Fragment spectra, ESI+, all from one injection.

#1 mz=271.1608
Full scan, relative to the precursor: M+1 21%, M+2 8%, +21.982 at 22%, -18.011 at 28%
{"mz_values": [254.0207, 226.1769, 222.0853, 198.0610, 153.0903, 149.0684, 147.1166, 147.0739, 139.0379, 133.1002, 130.0480, 129.0658, 128.0603, 84.0440, 83.0579, 81.0676, 69.0687, 67.0551, 61.0272, 57.0687, 57.0353, 56.0483, 55.0533, 55.0171, 45.0333, 44.9986, 43.0541, 41.0376], "intensity_values": [51, 63, 51, 49, 61, 91, 112, 129, 93, 96, 457, 260, 83, 176, 74, 115, 63, 59, 64, 59, 49, 166, 1000, 54, 53, 67, 148, 106], "label": ["", "", "", "", "C9H13O2+", "C8H9N2O+", "C11H15+", "C5H11N2O3+", "C7H7O3+", "C10H13+", "C5H8NO3+", "C5H9N2O2+", "", "C4H6NO+", "", "C6H9+", "C5H9+", "C5H7+", "C2H5O2+", "C4H9+", "", "C3H6N+", "C4H7+", "C3H3O+", "C2H5O+", "CHO2+", "C3H7+", "C3H5+"]}
Assignment: Best ion formula, uncertain: C13H23N2O4+. A better scan would help confirm this. Estimated probability 0.75. Elutes at 9.0 min. CE 20.

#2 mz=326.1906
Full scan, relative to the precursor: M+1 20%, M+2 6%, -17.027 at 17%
{"mz_values": [326.1880, 267.1548, 267.1220, 218.0906, 207.1008, 203.0315, 198.1040, 196.1664, 195.0511, 192.1362, 175.1458, 168.0350, 166.0931, 165.0875, 165.0516, 147.1135, 147.0415, 141.0168, 138.0524, 136.9886, 121.0953, 91.0546, 85.0278, 57.0343, 55.0530, 46.0643, 44.0485, 43.0176], "intensity_values": [232, 368, 432, 258, 348, 232, 226, 232, 355, 239, 335, 226, 232, 465, 426, 297, 323, 658, 419, 323, 355, 658, 1000, 342, 239, 639, 213, 819], "label": ["", "C15H23O4+ (loss of C2H5NO)", "C14H19O5+ (loss of C3H9N)", "", "C12H15O3+", "", "", "C12H22NO+", "", "C12H18NO+", "C13H19+", "", "", "", "", "", "C9H7O2+", "C6H5O4+", "", "", "", "C7H7+", "C4H5O2+", "C3H5O+", "C4H7+", "C2H8N+", "C2H6N+", "C2H3O+"]}
Assignment: Best ion formula, uncertain: C17H28NO5+. The call may need more than this one scan. Estimated probability 0.68. Elutes at 9.0 min. CE 20.

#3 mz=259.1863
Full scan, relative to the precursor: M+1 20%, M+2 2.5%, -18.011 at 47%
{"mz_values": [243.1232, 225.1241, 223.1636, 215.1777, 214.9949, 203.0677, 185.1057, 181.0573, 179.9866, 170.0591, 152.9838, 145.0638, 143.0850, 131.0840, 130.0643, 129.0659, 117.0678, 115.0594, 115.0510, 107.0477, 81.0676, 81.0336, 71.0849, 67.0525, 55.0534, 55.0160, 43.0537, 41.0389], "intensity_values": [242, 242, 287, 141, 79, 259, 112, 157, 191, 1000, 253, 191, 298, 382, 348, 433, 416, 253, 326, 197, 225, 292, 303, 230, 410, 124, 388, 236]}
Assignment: Best ion formula, uncertain: C14H27O4+. This ion alone may not settle the call. Some main peaks are unassigned, so the spectrum may be mixed. Elutes at 9.0 min. CE 20.

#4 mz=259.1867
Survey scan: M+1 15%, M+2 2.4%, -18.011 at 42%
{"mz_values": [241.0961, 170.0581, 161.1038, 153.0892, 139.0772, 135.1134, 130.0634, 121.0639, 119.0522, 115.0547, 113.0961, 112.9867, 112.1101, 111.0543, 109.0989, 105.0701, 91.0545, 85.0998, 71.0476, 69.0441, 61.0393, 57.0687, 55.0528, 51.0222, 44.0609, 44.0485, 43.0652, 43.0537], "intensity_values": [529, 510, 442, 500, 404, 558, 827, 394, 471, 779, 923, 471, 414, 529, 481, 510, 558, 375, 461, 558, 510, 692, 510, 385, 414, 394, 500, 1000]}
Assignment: Best ion formula, uncertain: C14H27O4+. This ion alone may not settle the call. Elutes at 9.0 min. CE 20.

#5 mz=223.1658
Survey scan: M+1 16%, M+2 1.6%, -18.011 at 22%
{"mz_values": [216.9596, 207.0984, 206.1608, 187.8038, 149.0930, 142.8690, 137.0938, 137.0580, 136.1164, 134.0046, 130.0748, 107.0575, 100.9813, 97.8844, 86.0585, 84.0726, 79.0536, 71.0479, 67.0536, 57.0704, 55.0525, 55.0213, 53.0411, 43.0534, 43.0173, 41.0415, 41.0366], "intensity_values": [25, 165, 101, 25, 101, 25, 233, 84, 70, 25, 25, 106, 25, 25, 123, 109, 364, 115, 361, 151, 241, 123, 101, 1000, 118, 120, 260], "label": ["", "", "", "", "", "", "C9H13O+ (loss of C5H10O)", "C8H9O2+ (loss of C6H14)", "", "", "", "", "", "", "", "", "C6H7+", "C4H7O+", "C5H7+", "C4H9+", "C4H7+", "", "", "C3H7+", "C2H3O+", "", "C3H5+"]}
Assignment: Likely formula C14H22O2 ([M+H]+, ion C14H23O2+). A better scan would help confirm this. Estimated probability 0.83. Elutes at 9.0 min. CE 20.

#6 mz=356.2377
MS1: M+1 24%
{"mz_values": [356.2395, 339.1724, 338.9853, 297.1637, 279.1569, 246.2335, 238.0847, 219.0690, 194.0475, 153.1262, 144.0980, 135.1167, 95.0872, 93.0700, 91.0539, 83.0850, 79.0544, 69.0689, 67.0530, 61.0397, 60.0799, 58.0727, 57.0322, 55.0533, 45.0339, 43.0536, 43.0172, 41.0379], "intensity_values": [1000, 57, 56, 63, 102, 55, 65, 100, 59, 219, 53, 119, 53, 92, 69, 103, 87, 64, 119, 56, 220, 61, 208, 312, 145, 64, 149, 198], "label": ["C19H34NO5+ (precursor)", "", "", "", "C16H23O4+ (loss of C3H11NO)", "", "", "", "", "C10H17O+", "", "C10H15+", "", "C7H9+", "C7H7+", "C6H11+", "C6H7+", "C5H9+", "C5H7+", "", "C3H10N+", "", "C3H5O+", "C4H7+", "C2H5O+", "C3H7+", "C2H3O+", "C3H5+"]}
Assignment: Likely formula C19H33NO5 ([M+H]+, ion C19H34NO5+). A better scan would help confirm this. Estimated probability 0.80. Elutes at 9.0 min. CE 20.

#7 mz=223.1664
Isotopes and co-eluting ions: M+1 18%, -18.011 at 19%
{"mz_values": [223.1640, 207.0983, 205.1579, 169.0781, 163.1430, 159.1173, 139.1106, 121.0972, 113.0926, 95.0822, 85.0999, 79.0516, 73.0457, 71.0860, 69.0678, 67.0537, 65.0357, 57.0689, 55.0536, 55.0356, 55.0166, 54.0337, 53.0380, 45.0342, 44.0578, 43.0538, 43.0177, 41.0389], "intensity_values": [125, 72, 90, 99, 116, 116, 146, 110, 155, 143, 188, 257, 188, 376, 155, 281, 69, 125, 331, 90, 116, 179, 119, 167, 182, 1000, 158, 567], "label": ["", "", "C14H21O+ (loss of H2O)", "", "", "C12H15+ (loss of C2H8O2)", "C9H15O+ (loss of C5H8O)", "", "", "", "C6H13+", "", "", "C5H11+", "C5H9+", "C5H7+", "", "C4H9+", "C4H7+", "", "C3H3O+", "", "C4H5+", "C2H5O+", "", "C3H7+", "C2H3O+", "C3H5+"]}
Assignment: Likely formula C14H22O2 ([M+H]+, ion C14H23O2+). A better scan would help confirm this. Estimated probability 0.83. Elutes at 9.0 min. CE 20.

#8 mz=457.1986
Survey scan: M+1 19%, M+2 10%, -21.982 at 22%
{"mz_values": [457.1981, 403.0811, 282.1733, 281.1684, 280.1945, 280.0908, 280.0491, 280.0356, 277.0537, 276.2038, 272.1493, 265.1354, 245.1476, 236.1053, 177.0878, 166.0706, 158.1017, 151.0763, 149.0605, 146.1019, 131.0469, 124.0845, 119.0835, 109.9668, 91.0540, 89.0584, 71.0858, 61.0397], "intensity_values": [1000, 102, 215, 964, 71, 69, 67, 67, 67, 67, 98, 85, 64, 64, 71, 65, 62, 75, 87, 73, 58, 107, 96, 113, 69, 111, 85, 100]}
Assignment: Mass differences fit C6H8O6 to 281.1684. By mass alone: 89.0584 C4H9O2+, 71.0858 C5H11+. Elutes at 9.0 min. CE 20.

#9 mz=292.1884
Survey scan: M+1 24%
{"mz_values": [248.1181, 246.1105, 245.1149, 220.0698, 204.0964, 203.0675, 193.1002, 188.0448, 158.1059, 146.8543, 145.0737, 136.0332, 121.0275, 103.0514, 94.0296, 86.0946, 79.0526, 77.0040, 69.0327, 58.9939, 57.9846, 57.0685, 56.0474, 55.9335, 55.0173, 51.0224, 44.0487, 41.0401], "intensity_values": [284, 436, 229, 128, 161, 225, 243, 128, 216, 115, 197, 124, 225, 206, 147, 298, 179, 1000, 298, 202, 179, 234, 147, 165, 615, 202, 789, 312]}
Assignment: By mass alone: 86.0946 C5H12N+, 57.0685 C4H9+, 56.0474 C3H6N+, 55.0173 C3H3O+, 44.0487 C2H6N+, 41.0401 C3H5+. Elutes at 9.0 min. CE 20.

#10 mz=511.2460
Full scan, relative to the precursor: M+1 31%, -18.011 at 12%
{"mz_values": [442.2200, 336.2191, 335.2187, 335.1788, 334.1942, 318.2198, 318.1339, 317.2043, 300.1969, 299.2309, 299.1976, 281.1856, 271.2045, 266.1930, 253.1921, 245.0861, 243.1413, 233.1507, 211.1449, 197.1323, 174.1346, 173.1302, 135.1148, 135.0765, 131.0844, 125.0938, 111.0792, 103.0371], "intensity_values": [175, 381, 377, 202, 294, 182, 179, 679, 322, 230, 647, 187, 587, 179, 1000, 190, 230, 222, 274, 182, 254, 234, 218, 230, 238, 278, 210, 262], "label": ["", "", "C20H31O4+", "", "", "", "", "", "", "", "C20H27O2+", "C20H25O+", "C19H27O+", "", "C19H25+", "C7H17O9+", "", "C15H21O2+", "C16H19+", "C15H17+", "", "C13H17+", "C10H15+", "", "C10H11+", "C8H13O+", "C7H11O+", "C4H7O3+"]}
Assignment: Best ion formula, uncertain: C26H39O10+. A better scan would help confirm this. Estimated probability 0.80. Elutes at 9.0 min. CE 20.

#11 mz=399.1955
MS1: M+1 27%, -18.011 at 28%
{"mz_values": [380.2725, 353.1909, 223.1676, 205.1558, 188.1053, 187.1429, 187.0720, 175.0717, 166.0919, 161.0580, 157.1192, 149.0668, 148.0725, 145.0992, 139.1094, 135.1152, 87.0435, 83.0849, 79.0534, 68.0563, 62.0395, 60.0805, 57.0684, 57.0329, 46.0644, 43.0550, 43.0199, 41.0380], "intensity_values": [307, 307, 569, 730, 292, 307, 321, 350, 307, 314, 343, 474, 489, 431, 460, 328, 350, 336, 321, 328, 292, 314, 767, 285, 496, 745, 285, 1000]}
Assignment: Mass differences fit CH2O2 to 353.1909, C6H8O6 to 223.1676. By mass alone: 87.0435 C4H7O2+, 83.0849 C6H11+, 60.0805 C3H10N+, 57.0684 C4H9+, 57.0329 C3H5O+, 46.0644 C2H8N+, 43.0550 C3H7+, 41.0380 C3H5+. Candidate ion formulas, none certain: C15H31N2O10+, score 0.27. Elutes at 9.0 min. CE 20.

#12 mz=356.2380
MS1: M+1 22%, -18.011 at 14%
{"mz_values": [356.2377, 338.2671, 311.1241, 297.1638, 261.1450, 256.1017, 219.8724, 196.1413, 188.0813, 161.1315, 149.1302, 145.1003, 144.1023, 141.0678, 135.1135, 130.0822, 93.0684, 85.0244, 83.0493, 71.0482, 69.0687, 67.0533, 61.0411, 60.0798, 57.0696, 57.0344, 55.0540, 43.0188], "intensity_values": [1000, 71, 74, 77, 84, 79, 61, 64, 114, 123, 156, 66, 71, 90, 119, 71, 133, 101, 66, 147, 74, 387, 184, 250, 306, 61, 80, 81], "label": ["C19H34NO5+ (precursor)", "", "", "", "C16H21O3+ (loss of C3H13NO2)", "", "", "", "", "C12H17+", "C11H17+", "C11H13+", "C7H14NO2+", "C11H9+", "", "", "C7H9+", "", "C5H7O+", "C4H7O+", "C5H9+", "C5H7+", "", "C3H10N+", "C4H9+", "C3H5O+", "C4H7+", "C2H3O+"]}
Assignment: Likely formula C19H33NO5 ([M+H]+, ion C19H34NO5+). A better scan would help confirm this. Estimated probability 0.80. Elutes at 9.0 min. CE 20.

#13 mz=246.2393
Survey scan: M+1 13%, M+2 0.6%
{"mz_values": [246.2386, 229.2382, 228.2268, 187.1435, 183.1246, 174.1117, 172.0752, 170.0583, 155.0809, 121.0758, 117.0712, 115.0517, 106.0837, 103.0533, 102.0899, 88.0756, 72.9360, 71.0757, 58.0646, 57.0684, 55.0535, 53.0380, 45.0334, 44.0499, 43.0545, 42.0345, 42.0091, 41.0380], "intensity_values": [1000, 61, 245, 46, 79, 45, 69, 52, 60, 54, 93, 45, 70, 64, 70, 242, 76, 85, 55, 616, 137, 97, 155, 107, 230, 55, 91, 258], "label": ["C14H32NO2+ (precursor)", "", "", "", "", "", "", "", "", "", "", "", "", "", "C5H12NO+", "C4H10NO+", "", "", "C3H8N+", "C4H9+", "C4H7+", "C4H5+", "C2H5O+", "C2H6N+", "C3H7+", "C2H4N+", "", "C3H5+"]}
Assignment: Likely formula C14H31NO2 ([M+H]+, ion C14H32NO2+). A better scan would help confirm this. Estimated probability 0.72. Elutes at 9.1 min. CE 20.

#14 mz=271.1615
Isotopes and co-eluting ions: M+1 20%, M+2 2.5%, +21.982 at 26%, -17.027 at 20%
{"mz_values": [253.1525, 217.1175, 214.0567, 200.1483, 179.0716, 177.1259, 167.0691, 154.1232, 153.0673, 148.0758, 142.1222, 131.0516, 130.0483, 129.0623, 125.0969, 117.0666, 106.0724, 102.0537, 97.0977, 84.0430, 81.0701, 69.0694, 67.0528, 56.0570, 55.0536, 55.0204, 45.0322, 41.0380], "intensity_values": [44, 38, 43, 56, 55, 37, 42, 40, 85, 42, 63, 96, 655, 175, 64, 52, 37, 50, 49, 181, 44, 41, 110, 179, 1000, 41, 52, 49], "label": ["C13H21N2O3+ (loss of H2O)", "", "", "", "", "", "C9H11O3+", "", "C12H9+", "C9H10NO+", "C8H16NO+", "", "C5H8NO3+", "", "C8H13O+", "C4H9N2O2+", "", "C4H8NO2+", "", "C4H6NO+", "C6H9+", "C5H9+", "C5H7+", "", "C4H7+", "", "C2H5O+", "C3H5+"]}
Assignment: Tentatively the lipid FA 8:1 amide of glutamine (C13H22N2O4, [M+H]+). Estimated probability 0.52. Elutes at 9.0 min. CE 20.

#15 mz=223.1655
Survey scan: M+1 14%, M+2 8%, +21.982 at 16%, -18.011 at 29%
{"mz_values": [191.1095, 189.0876, 163.1474, 155.0829, 139.0511, 136.0723, 135.8449, 122.1039, 117.0663, 116.0466, 107.0837, 97.0637, 79.0519, 77.0376, 73.0675, 72.0794, 71.0843, 67.0514, 65.0372, 57.0706, 55.0536, 55.0174, 53.9784, 53.9379, 53.0424, 43.0682, 43.0535, 41.0383], "intensity_values": [27, 154, 227, 142, 178, 79, 27, 202, 97, 121, 275, 100, 160, 127, 130, 148, 169, 169, 136, 33, 326, 299, 27, 145, 57, 151, 1000, 435], "label": ["", "", "C12H19+ (loss of C2H4O2)", "", "", "", "", "", "", "", "C8H11+", "C6H9O+", "C6H7+", "C6H5+", "", "", "C5H11+", "", "C5H5+", "", "C4H7+", "C3H3O+", "", "", "", "", "C3H7+", "C3H5+"]}
Assignment: Likely formula C14H22O2 ([M+H]+, ion C14H23O2+). A better scan would help confirm this. Estimated probability 0.83. Elutes at 9.0 min. CE 20.

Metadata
Source: Homo sapiens
Instrument: Bruker TIMS tof MS
Extract: FASP filtrate
Material: urine
Sample: factor: Metabolite peak Area; chromatography: Reversed phase; Bruker Intensity Solo 1.8 C18-2 (2.1 × 100 mm 1.8 μm 90 Å); sample source: Urine
Dataset: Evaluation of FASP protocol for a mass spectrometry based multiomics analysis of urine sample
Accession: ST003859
